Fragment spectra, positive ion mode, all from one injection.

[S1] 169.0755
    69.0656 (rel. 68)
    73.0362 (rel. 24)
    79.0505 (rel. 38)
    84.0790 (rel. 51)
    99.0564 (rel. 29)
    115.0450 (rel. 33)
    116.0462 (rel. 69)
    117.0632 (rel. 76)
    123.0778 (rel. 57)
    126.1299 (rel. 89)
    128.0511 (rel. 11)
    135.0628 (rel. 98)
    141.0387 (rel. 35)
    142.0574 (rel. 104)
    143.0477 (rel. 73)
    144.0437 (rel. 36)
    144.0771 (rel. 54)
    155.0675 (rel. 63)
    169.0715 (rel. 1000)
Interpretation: Mass differences fit 3 H2O to 115.0450. tR 1.1 min.

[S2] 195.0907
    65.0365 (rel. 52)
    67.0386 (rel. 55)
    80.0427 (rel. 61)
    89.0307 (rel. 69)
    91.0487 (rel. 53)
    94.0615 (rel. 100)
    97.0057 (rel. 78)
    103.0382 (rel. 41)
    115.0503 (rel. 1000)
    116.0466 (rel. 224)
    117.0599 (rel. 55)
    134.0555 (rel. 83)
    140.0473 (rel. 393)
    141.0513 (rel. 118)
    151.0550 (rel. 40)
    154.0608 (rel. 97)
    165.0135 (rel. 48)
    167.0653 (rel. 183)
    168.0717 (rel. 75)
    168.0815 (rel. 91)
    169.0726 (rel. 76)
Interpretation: Composition C13H11N2+; not identified further. This scan alone may not settle the call. Some main peaks are unassigned, so the spectrum may be mixed. tR 1.1 min.

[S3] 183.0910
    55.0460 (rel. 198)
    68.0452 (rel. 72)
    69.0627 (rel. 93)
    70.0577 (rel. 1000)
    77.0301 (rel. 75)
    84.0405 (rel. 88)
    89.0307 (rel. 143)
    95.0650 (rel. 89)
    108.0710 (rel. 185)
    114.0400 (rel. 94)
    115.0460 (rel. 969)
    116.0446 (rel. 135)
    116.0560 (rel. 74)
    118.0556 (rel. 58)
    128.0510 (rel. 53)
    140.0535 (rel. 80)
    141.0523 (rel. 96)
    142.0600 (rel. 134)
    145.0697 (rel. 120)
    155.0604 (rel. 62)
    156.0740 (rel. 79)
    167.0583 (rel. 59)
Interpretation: Composition C12H11N2+; not identified further. This scan alone may not settle the call. Some main peaks are unassigned, so the spectrum may be mixed. tR 1.2 min.

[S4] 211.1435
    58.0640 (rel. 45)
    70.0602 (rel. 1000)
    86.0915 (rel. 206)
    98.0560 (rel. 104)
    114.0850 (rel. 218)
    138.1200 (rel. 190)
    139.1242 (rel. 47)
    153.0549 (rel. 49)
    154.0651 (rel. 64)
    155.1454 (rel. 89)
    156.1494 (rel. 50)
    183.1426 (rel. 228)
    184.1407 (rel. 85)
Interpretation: Composition C11H19N2O2+; not identified further. Some main peaks are unassigned, so the spectrum may be mixed. tR 1.2 min.

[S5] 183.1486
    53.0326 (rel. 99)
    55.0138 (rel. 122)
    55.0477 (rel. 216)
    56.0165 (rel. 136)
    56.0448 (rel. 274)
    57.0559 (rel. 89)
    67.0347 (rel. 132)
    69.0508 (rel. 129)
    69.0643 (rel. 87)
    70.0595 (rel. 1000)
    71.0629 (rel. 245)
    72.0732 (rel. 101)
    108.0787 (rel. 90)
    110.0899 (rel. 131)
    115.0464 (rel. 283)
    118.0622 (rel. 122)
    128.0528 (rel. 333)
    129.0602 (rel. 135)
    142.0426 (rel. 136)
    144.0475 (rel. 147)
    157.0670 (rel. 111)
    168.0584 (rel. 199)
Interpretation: Best ion formula, uncertain: C10H19N2O+. This scan alone may not settle the call. Some main peaks are unassigned, so the spectrum may be mixed. tR 1.2 min.

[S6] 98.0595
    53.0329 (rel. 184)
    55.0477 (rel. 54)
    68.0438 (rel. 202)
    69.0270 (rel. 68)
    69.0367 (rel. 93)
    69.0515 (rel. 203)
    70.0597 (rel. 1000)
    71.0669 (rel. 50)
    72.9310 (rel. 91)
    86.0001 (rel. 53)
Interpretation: Best ion formula, uncertain: C5H8NO+. This scan alone may not settle the call. Some main peaks are unassigned, so the spectrum may be mixed. tR 1.2 min.

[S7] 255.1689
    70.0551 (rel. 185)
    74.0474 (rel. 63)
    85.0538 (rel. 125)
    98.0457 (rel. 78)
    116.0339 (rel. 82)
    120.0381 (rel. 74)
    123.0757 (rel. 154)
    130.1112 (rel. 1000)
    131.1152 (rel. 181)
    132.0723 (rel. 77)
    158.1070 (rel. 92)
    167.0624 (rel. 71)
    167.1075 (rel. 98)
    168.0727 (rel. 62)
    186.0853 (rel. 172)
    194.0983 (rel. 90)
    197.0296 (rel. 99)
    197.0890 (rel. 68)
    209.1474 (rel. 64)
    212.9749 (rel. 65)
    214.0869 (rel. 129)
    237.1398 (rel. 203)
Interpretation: C13H23N2O3+; most likely C13H22N2O3 as [M+H]+. No structure assigned. This scan alone may not settle the call. Estimated probability 0.72. tR 1.2 min.
Peaks:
  116.0339 C4H6NO3+ (C9H17N lost)
  123.0757 C3H11N2O3+ (C10H12 lost)
  167.1075 C10H15O2+ (C3H8N2O lost)

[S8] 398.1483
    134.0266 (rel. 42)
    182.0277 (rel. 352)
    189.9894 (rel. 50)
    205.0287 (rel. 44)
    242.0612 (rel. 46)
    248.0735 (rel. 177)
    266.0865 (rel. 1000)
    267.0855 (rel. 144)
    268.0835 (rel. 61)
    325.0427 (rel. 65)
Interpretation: [M+H]+ of C16H23N5O5S; best candidate, uncertain: 2-Methylthioribosyl-trans-zeatin, CSc1nc(NCC=C(C)CO)c2ncn(C3OC(CO)C(O)C3O)c2n1. This scan alone may not settle the call. Estimated probability 0.65. tR 1.2 min.
Peaks:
  134.0266 C4H8NO2S+
  182.0277 C8H8NO2S+
  242.0612 C14H12NOS+ (C2H12N4O4 lost)
  248.0735 C13H14NO2S+ (C3H10N4O3 lost)
  266.0865 C10H12N5O4+ (C6H12OS lost)
  267.0855 C14H11N4O2+ (C2H13NO3S lost)
Structure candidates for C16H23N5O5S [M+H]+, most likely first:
  2-Methylthioribosyl-trans-zeatin, CSc1nc(NCC=C(C)CO)c2ncn(C3OC(CO)C(O)C3O)c2n1 65%
  other 35%

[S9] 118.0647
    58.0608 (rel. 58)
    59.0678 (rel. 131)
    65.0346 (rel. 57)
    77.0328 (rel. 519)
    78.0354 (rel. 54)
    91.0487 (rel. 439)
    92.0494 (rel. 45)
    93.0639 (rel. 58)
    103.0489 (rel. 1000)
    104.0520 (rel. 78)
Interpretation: Best ion formula, uncertain: C8H8N+. Some main peaks are unassigned, so the spectrum may be mixed. tR 1.3 min.

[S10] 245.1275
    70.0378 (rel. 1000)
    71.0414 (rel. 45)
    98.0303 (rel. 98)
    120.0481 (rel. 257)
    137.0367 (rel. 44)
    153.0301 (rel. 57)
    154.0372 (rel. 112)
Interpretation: Best ion formula, uncertain: C14H17N2O2+. This scan alone may not settle the call. Some main peaks are unassigned, so the spectrum may be mixed. tR 1.3 min.

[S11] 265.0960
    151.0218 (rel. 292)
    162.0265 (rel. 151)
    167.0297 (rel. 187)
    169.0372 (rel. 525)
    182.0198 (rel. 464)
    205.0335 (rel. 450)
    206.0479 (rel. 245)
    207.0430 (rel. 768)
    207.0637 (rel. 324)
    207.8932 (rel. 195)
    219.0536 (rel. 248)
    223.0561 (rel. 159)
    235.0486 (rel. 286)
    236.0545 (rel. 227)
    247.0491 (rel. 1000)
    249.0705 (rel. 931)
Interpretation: Composition C16H13N2O2+; not identified further. This scan alone may not settle the call. tR 1.3 min.

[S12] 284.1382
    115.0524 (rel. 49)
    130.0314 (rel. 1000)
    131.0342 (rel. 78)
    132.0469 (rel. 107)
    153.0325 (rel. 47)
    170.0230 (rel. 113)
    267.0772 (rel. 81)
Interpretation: Composition C16H18N3O2+; not identified further. This scan alone may not settle the call. tR 1.3 min.

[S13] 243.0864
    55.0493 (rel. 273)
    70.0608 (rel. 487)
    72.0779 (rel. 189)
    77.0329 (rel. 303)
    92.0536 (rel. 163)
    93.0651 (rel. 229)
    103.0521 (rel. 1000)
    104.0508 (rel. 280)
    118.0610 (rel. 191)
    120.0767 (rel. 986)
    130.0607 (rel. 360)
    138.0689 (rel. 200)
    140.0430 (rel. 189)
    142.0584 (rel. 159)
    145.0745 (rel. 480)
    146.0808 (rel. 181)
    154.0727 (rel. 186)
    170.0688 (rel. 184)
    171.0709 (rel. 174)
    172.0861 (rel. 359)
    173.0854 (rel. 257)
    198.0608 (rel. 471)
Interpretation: Best ion formula, uncertain: C12H11N4O2+. Some main peaks are unassigned, so the spectrum may be mixed. tR 1.3 min.

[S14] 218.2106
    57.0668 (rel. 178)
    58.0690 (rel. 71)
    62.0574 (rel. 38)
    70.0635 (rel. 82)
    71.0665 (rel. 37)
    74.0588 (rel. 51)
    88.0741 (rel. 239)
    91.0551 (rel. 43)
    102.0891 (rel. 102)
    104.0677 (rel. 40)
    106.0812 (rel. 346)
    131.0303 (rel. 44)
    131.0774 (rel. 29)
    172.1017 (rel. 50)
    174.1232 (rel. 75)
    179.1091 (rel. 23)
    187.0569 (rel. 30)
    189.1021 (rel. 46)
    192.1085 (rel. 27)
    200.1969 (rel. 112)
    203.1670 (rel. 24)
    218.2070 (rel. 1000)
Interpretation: Small ions: 88.0741 C4H10NO+, 74.0588 C3H8NO+. tR 1.4 min.

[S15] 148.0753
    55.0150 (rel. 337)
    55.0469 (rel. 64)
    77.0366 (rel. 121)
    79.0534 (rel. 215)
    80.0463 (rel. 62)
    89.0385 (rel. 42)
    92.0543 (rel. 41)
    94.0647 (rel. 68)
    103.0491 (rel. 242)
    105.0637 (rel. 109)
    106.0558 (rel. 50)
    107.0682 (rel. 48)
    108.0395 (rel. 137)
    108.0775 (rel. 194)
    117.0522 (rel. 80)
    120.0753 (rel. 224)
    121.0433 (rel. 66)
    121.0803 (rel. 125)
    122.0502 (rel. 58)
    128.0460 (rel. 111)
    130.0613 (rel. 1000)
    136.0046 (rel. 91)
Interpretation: Composition C9H10NO+; not identified further. Some main peaks are unassigned, so the spectrum may be mixed. tR 1.4 min.

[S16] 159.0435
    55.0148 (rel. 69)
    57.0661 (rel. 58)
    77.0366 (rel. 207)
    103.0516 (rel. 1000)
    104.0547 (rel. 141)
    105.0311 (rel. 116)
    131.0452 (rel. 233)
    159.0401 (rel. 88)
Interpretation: C10H7O2+; most likely C10H6O2 as [M+H]+. No structure assigned. Some main peaks are unassigned, so the spectrum may be mixed. tR 1.4 min.

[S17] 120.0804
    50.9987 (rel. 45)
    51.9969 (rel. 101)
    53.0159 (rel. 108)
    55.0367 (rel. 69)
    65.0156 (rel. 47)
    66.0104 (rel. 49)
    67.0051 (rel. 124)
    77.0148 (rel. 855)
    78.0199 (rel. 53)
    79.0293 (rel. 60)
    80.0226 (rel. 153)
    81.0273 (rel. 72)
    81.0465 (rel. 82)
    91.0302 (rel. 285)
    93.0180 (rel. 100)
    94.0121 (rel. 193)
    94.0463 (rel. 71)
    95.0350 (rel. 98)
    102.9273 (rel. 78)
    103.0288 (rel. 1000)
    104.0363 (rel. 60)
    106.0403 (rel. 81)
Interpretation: Best ion formula, uncertain: C8H10N+. This scan alone may not settle the call. Some main peaks are unassigned, so the spectrum may be mixed. tR 1.5 min.

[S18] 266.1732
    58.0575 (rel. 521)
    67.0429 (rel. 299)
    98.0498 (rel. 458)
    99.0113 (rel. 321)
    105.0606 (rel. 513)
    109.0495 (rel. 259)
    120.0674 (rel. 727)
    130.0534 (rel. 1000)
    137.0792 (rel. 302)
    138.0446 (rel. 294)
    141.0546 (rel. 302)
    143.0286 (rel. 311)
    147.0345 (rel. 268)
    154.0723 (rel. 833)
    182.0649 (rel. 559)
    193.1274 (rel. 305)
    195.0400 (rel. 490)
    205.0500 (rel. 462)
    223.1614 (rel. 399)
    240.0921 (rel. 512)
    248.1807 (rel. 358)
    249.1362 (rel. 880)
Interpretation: Best ion formula, uncertain: C15H24NO3+. This scan alone may not settle the call. Some main peaks are unassigned, so the spectrum may be mixed. tR 1.5 min.

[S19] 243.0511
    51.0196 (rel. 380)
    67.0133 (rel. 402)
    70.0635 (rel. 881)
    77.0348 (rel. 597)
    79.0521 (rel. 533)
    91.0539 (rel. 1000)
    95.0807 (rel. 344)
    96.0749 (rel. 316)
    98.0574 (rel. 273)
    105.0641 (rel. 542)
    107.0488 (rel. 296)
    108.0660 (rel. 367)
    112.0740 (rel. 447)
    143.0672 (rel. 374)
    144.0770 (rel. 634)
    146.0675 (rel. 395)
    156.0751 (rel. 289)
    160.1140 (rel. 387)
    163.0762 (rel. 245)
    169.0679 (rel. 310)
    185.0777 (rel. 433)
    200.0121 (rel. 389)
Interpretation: Best ion formula, uncertain: C14H8N2NaO+. This ion alone may not settle the call. Some main peaks are unassigned, so the spectrum may be mixed. tR 1.5 min.

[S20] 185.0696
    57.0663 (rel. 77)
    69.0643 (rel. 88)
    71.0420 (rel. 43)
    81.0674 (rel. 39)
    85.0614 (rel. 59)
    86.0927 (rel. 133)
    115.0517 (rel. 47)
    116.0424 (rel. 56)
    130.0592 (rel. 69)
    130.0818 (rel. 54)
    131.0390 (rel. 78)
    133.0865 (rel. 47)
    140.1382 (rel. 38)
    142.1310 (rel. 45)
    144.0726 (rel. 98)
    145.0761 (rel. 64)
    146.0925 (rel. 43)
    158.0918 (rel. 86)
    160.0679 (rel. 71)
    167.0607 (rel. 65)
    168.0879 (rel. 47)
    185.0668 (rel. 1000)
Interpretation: Mass differences fit 3 H2O to 131.0390. tR 1.6 min.

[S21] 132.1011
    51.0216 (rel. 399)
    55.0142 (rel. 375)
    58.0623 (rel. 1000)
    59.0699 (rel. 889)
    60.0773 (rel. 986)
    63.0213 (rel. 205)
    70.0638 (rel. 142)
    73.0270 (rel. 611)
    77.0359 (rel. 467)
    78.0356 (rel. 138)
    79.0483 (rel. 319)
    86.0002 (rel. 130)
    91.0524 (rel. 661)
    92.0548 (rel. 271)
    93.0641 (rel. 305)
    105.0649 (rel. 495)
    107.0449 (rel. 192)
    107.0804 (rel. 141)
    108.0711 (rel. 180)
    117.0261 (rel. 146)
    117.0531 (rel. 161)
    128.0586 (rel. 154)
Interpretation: Mass differences fit C3H9N to 73.0270. Small ions: 73.0270 C3H5O2+, 70.0638 C4H8N+. tR 1.6 min.

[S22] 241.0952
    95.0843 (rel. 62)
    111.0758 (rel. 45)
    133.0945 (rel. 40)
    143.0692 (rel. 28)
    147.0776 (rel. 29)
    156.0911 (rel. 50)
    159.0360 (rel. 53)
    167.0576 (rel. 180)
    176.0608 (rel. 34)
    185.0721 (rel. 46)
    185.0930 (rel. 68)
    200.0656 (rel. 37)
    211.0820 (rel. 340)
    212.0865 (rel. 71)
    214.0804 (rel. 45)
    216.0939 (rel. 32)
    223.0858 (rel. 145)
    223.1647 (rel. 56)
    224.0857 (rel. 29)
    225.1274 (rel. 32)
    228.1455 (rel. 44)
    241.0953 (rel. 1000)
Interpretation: Best ion formula, uncertain: C14H13N2O2+. This scan alone may not settle the call. tR 1.6 min.

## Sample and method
Sample origin: Antarctic bacteria
MS platform: Agilent QTOF
Run details: medium: ISP2; treatment: sodium nitroprusside (SNP)
Project: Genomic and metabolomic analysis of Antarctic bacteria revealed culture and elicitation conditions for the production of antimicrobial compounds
